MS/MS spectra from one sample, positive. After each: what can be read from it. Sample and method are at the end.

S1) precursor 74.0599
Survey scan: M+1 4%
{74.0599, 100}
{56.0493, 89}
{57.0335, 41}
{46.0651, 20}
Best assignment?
Ion C3H8NO+, likely [M+H]+ of C3H7NO; structure open. Confidence 0.89. Eluted at 17.7 min. Energy setting: 50.
Candidates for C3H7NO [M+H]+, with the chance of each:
Aminoacetone, CC(=O)CN (0.39)
Propanamide, CCC(N)=O (0.09)
2-aminoprop-2-en-1-ol, C=C(N)CO (0.03)
none of these (0.49)
Peak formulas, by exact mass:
46.0651 = C2H8N+ (loss of CO)
56.0493 = C3H6N+ (loss of H2O)
57.0335 = C3H5O+ (loss of NH3)
74.0599 = precursor

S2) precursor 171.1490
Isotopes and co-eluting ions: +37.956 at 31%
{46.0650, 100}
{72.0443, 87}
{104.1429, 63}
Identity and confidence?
Ion C9H19N2O+, likely [M+H]+ of C9H18N2O; structure open. Confidence 0.90. Eluted at 17.6 min. Energy setting: 50.
Peak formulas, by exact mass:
46.0650 = C2H8N+ (loss of C7H11NO)
72.0443 = C3H6NO+ (loss of C6H13N)

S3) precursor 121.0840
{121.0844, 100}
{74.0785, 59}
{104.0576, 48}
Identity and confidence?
Composition C8H10N+; not identified further. The selected precursor is its M+1 isotope peak. The spectrum may be mixed. Eluted at 17.6 min. Energy setting: 50.

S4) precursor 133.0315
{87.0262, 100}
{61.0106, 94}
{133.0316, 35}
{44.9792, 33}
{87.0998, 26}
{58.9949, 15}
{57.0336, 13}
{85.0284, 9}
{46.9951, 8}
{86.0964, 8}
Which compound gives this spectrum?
Ion C5H9O2S+, likely [M+H]+ of C5H8O2S; structure open. Confidence 0.72. The spectrum may be mixed. Eluted at 17.6 min. Energy setting: 50.
Candidates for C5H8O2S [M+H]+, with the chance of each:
3-methylsulfanyloxolan-2-one, CSC1CCOC1=O (0.19)
none of these (0.81)
Peak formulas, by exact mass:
44.9792 = CHS+ (loss of C4H8O2)
46.9951 = CH3S+ (loss of C4H6O2)
57.0336 = C3H5O+ (loss of C2H4OS)
58.9949 = C2H3S+ (loss of C3H6O2)
61.0106 = C2H5S+ (loss of C3H4O2)
85.0284 = C4H5O2+ (loss of CH4S)
87.0262 = C4H7S+ (loss of CH2O2)
133.0316 = precursor

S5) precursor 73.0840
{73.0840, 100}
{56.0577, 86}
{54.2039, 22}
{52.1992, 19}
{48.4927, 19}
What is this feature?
Composition C4H10N+; not identified further. The selected precursor is its M+1 isotope peak. Eluted at 17.6 min. Energy setting: 50.

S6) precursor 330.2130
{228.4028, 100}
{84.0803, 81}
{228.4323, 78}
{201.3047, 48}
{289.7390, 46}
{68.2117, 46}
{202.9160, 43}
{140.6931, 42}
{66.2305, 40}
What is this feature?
Tentative composition C14H28N5O4+. A better scan would help confirm this. Some main peaks are unassigned, so the spectrum may be mixed. Eluted at 17.6 min. Energy setting: 50.

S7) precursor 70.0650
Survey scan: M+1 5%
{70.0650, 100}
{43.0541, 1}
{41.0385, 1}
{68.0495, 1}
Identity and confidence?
Composition C4H8N+; not identified further. Confidence 0.99. Eluted at 17.6 min. Energy setting: 50.
Peak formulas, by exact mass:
41.0385 = C3H5+ (loss of CH3N)
43.0541 = C3H7+ (loss of HCN)
70.0650 = precursor

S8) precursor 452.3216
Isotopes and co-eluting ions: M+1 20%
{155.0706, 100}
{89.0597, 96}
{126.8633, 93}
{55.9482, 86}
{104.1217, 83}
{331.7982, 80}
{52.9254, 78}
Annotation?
Composition C22H46NO8+; not identified further. A better scan would help confirm this. Some main peaks are unassigned, so the spectrum may be mixed. Eluted at 17.6 min. Energy setting: 50.

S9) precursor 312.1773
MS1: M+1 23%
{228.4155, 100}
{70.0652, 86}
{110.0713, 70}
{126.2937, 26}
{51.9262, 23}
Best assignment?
Tentative composition C12H22N7O3+. Confidence 0.67. Eluted at 17.5 min. Energy setting: 50.
Candidates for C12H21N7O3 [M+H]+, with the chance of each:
histidylarginine, NC(N)=NCCCC(NC(=O)C(N)Cc1cnc[nH]1)C(=O)O (0.07)
arginylhistidine, N=C(N)NCCCC(N)C(=O)NC(Cc1cnc[nH]1)C(=O)O (0.07)
NC(N)=NCCCC(N)C(=O)n1cnc(CC(N)C(=O)O)c1 (0.06)
none of these (0.80)
Peak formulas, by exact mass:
70.0652 = C4H8N+
110.0713 = C5H8N3+

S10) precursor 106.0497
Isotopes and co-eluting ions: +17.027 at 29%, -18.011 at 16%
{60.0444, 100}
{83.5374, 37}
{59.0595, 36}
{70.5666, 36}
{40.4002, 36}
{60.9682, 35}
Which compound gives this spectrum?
Ion C3H8NO3+, likely [M+H]+ of C3H7NO3; structure open. Some main peaks are unassigned, so the spectrum may be mixed. Eluted at 17.6 min. Energy setting: 50.

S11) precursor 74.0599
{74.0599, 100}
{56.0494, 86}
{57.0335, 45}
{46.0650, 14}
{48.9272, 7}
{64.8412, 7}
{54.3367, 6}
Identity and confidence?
Ion C3H8NO+, likely [M+H]+ of C3H7NO; structure open. Confidence 0.89. Eluted at 17.6 min. Energy setting: 50.
Candidates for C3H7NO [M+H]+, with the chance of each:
Aminoacetone, CC(=O)CN (0.39)
Propanamide, CCC(N)=O (0.09)
2-aminoprop-2-en-1-ol, C=C(N)CO (0.03)
none of these (0.49)
Peak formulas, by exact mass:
46.0650 = C2H8N+ (loss of CO)
56.0494 = C3H6N+ (loss of H2O)
57.0335 = C3H5O+ (loss of NH3)
74.0599 = precursor

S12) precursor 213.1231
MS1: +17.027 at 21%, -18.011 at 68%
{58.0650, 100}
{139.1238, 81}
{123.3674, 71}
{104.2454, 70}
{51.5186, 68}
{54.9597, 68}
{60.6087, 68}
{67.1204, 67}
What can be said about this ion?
Composition C10H17N2O3+; not identified further. A better scan would help confirm this. Some main peaks are unassigned, so the spectrum may be mixed. Eluted at 17.6 min. Energy setting: 50.

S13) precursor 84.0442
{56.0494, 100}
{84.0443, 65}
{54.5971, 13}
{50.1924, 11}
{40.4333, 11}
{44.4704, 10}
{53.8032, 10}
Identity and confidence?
Ion C4H6NO+, likely [M+H]+ of C4H5NO; structure open. A better scan would help confirm this. Confidence 0.75. The spectrum may be mixed. Eluted at 17.6 min. Energy setting: 50.
Peak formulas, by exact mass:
56.0494 = C3H6N+ (loss of CO)
84.0443 = precursor

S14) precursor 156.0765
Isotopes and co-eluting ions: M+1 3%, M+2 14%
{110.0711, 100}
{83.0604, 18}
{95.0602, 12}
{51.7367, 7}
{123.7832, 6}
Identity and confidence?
Tentatively histidine, NC(Cc1c[nH]cn1)C(=O)O or a related isomer (C6H9N3O2, [M+H]+). Class: Carboxylic acids and derivatives. Confidence 0.56. Eluted at 17.6 min. Energy setting: 50.
Candidates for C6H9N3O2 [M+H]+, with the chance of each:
histidine, NC(Cc1c[nH]cn1)C(=O)O (0.47)
none of these (0.53)
Peak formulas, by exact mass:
83.0604 = C4H7N2+ (loss of C2H3NO2)
95.0602 = C5H7N2+ (loss of CH3NO2)
110.0711 = C5H8N3+ (loss of CH2O2)

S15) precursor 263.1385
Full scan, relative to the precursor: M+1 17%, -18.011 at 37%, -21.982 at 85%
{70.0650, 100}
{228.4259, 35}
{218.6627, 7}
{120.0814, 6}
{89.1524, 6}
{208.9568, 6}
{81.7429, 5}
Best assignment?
Tentative composition C14H19N2O3+. Confidence 0.61. Eluted at 17.6 min. Energy setting: 50.
Candidates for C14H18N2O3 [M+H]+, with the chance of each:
Prolylyphenylalanine, O=C(O)C(Cc1ccccc1)NC(=O)C1CCCN1 (0.42)
none of these (0.58)
Peak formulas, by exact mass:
70.0650 = C4H8N+ (loss of C10H11NO3)
120.0814 = C8H10N+ (loss of C6H9NO3)

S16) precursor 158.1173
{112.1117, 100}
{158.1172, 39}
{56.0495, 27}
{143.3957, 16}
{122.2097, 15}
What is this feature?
Ion C8H16NO2+, likely [M+H]+ of C8H15NO2; structure open. Class: Carboxylic acids and derivatives. A better scan would help confirm this. Confidence 0.78. Eluted at 17.6 min. Energy setting: 50.
Peak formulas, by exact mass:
56.0495 = C3H6N+ (loss of C5H10O2)
112.1117 = C7H14N+ (loss of CH2O2)
158.1172 = precursor

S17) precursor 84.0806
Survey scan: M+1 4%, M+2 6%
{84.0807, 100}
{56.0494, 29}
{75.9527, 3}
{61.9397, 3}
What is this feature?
Ion C5H10N+, likely [M+H]+ of C5H9N; structure open. Confidence 0.83. Eluted at 17.6 min. Energy setting: 50.
Candidates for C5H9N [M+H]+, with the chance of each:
Pentanenitrile, CCCCC#N (0.18)
2-Methylbutyronitrile, CCC(C)C#N (0.05)
none of these (0.77)
Peak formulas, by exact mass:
56.0494 = C3H6N+ (loss of C2H4)
84.0807 = precursor

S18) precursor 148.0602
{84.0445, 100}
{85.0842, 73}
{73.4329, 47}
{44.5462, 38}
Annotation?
Composition C5H10NO4+; not identified further. A better scan would help confirm this. Some main peaks are unassigned, so the spectrum may be mixed. The spectrum may be mixed. Eluted at 17.6 min. Energy setting: 50.

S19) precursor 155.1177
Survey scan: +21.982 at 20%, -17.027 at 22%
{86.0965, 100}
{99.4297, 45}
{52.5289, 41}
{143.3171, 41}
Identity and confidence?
Composition C8H15N2O+; not identified further. A better scan would help confirm this. Eluted at 17.6 min. Energy setting: 50.

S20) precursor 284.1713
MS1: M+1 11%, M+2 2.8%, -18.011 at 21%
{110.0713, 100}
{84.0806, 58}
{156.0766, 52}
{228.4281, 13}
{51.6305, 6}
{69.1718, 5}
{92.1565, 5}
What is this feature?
Likely lysylhistidine, NCCCCC(N)C(=O)NC(Cc1cnc[nH]1)C(=O)O or a close isomer (C12H21N5O3, [M+H]+). Class: Carboxylic acids and derivatives. Confidence 0.72. Eluted at 17.6 min. Energy setting: 50.
Candidates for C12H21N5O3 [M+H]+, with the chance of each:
lysylhistidine, NCCCCC(N)C(=O)NC(Cc1cnc[nH]1)C(=O)O (0.72)
none of these (0.28)
Peak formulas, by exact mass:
84.0806 = C5H10N+
110.0713 = C5H8N3+ (loss of C7H14N2O3)
156.0766 = C6H10N3O2+ (loss of C6H12N2O)

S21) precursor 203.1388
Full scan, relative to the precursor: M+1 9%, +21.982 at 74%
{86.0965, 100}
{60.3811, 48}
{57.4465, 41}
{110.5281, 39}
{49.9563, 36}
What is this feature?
Composition C9H19N2O3+; not identified further. A better scan would help confirm this. Some main peaks are unassigned, so the spectrum may be mixed. Eluted at 17.6 min. Energy setting: 50.

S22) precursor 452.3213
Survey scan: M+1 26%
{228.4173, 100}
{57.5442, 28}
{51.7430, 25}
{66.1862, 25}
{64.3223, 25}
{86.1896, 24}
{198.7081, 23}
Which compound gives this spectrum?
Tentative composition C22H46NO8+. A better scan would help confirm this. Some main peaks are unassigned, so the spectrum may be mixed. Eluted at 17.5 min. Energy setting: 50.

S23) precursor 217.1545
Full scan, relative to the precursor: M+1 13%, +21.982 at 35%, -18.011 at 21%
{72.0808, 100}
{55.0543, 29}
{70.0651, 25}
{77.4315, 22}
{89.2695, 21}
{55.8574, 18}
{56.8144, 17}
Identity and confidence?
Ion C10H21N2O3+, likely [M+H]+ of C10H20N2O3; structure open. Class: Carboxylic acids and derivatives. Confidence 0.97. Eluted at 17.6 min. Energy setting: 50.
Candidates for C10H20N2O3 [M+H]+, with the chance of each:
Valylvaline, CC(C)C(N)C(=O)NC(C(=O)O)C(C)C (0.15)
none of these (0.85)
Peak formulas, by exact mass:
55.0543 = C4H7+ (loss of C6H14N2O3)
70.0651 = C4H8N+ (loss of C6H13NO3)
72.0808 = C4H10N+ (loss of C6H11NO3)

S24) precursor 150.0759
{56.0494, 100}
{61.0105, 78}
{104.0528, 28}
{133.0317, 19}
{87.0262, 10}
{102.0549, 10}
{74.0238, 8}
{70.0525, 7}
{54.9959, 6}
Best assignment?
Ion C5H12NO4+, likely [M+H]+ of C5H11NO4; structure open. Some main peaks are unassigned, so the spectrum may be mixed. The spectrum may be mixed. Eluted at 17.6 min. Energy setting: 50.

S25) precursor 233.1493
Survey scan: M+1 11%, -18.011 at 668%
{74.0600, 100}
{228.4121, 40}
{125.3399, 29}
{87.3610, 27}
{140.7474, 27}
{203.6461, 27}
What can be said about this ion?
Composition C10H21N2O4+; not identified further. A better scan would help confirm this. Some main peaks are unassigned, so the spectrum may be mixed. Eluted at 17.6 min. Energy setting: 50.

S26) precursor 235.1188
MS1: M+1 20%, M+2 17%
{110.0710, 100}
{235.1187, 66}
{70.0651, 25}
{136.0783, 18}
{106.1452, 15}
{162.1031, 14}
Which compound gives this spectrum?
Likely Cyclo(his-pro), O=C1C(Cc2cnc[nH]2)N=C(O)C2CCCN12 (C11H14N4O2, [M+H]+). Class: Carboxylic acids and derivatives. Confidence 0.79. Eluted at 17.5 min. Energy setting: 50.
Candidates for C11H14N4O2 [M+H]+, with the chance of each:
Cyclo(his-pro), O=C1C(Cc2cnc[nH]2)N=C(O)C2CCCN12 (0.79)
none of these (0.21)
Peak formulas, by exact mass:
70.0651 = C4H8N+ pyrrolinium (proline/pyrrolidine immonium)
110.0710 = C5H8N3+ histidine immonium
162.1031 = C9H12N3+ (loss of C2H3NO2)
235.1187 = precursor

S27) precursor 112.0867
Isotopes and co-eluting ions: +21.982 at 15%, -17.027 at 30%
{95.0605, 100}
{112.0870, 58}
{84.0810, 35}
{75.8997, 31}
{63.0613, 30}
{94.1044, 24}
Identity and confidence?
Ion C5H10N3+, likely [M+H]+ of C5H9N3; structure open. Eluted at 17.6 min. Energy setting: 50.

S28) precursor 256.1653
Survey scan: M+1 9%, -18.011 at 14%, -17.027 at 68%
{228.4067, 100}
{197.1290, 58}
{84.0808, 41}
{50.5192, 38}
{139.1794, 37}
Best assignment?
Tentative composition C12H22N3O3+. Some main peaks are unassigned, so the spectrum may be mixed. Eluted at 17.6 min. Energy setting: 50.

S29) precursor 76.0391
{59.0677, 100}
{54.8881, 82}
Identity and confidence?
Tentative composition C2H6NO2+. A better scan would help confirm this. Some main peaks are unassigned, so the spectrum may be mixed. Eluted at 17.6 min. Energy setting: 50.

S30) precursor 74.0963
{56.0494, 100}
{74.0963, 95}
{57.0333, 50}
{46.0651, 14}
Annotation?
Ion C4H12N+, likely [M+H]+ of C4H11N; structure open. The spectrum may be mixed. Eluted at 17.5 min. Energy setting: 50.

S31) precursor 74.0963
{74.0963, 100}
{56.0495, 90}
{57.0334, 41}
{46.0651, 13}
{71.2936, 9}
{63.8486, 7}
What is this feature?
Ion C4H12N+, likely [M+H]+ of C4H11N; structure open. The spectrum may be mixed. Eluted at 17.6 min. Energy setting: 50.

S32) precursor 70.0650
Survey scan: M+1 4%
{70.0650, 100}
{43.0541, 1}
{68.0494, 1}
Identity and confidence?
Composition C4H8N+; not identified further. Confidence 0.99. Eluted at 17.6 min. Energy setting: 50.
Peak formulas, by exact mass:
43.0541 = C3H7+ (loss of HCN)
70.0650 = precursor

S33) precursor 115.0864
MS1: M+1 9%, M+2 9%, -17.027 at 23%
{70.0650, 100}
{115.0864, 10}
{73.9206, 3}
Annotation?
Ion C5H11N2O+, likely [M+H]+ of C5H10N2O; structure open. Confidence 0.92. Eluted at 17.6 min. Energy setting: 50.
Candidates, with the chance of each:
3-aminopiperidin-2-one, NC1CCCNC1=O as [M+H]+ (0.12)
Ornithine, NCCCC(N)C(=O)O as [M+H-H2O]+ (0.12)
prolinamide, NC(=O)C1CCCN1 as [M+H]+ (0.11)
none of these (0.65)
Peak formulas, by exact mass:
70.0650 = C4H8N+ (loss of CH3NO)
115.0864 = precursor

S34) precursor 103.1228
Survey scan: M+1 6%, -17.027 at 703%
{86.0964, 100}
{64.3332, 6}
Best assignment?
Ion C5H15N2+, likely [M+H]+ of C5H14N2; structure open. Class: Organonitrogen compounds. A better scan would help confirm this. Confidence 0.92. Eluted at 17.6 min. Energy setting: 50.
Candidates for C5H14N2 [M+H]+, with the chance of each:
Cadaverine, NCCCCCN (0.46)
none of these (0.54)
Peak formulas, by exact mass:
86.0964 = C5H12N+ (loss of NH3)

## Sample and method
Source: Escherichia coli
Mass spectrometer: Thermo Orbitrap Exploris 240
Time: 4 h
Dose: 4x MIC
Material: culture supernatant
Strain: clinical isolate
Dataset: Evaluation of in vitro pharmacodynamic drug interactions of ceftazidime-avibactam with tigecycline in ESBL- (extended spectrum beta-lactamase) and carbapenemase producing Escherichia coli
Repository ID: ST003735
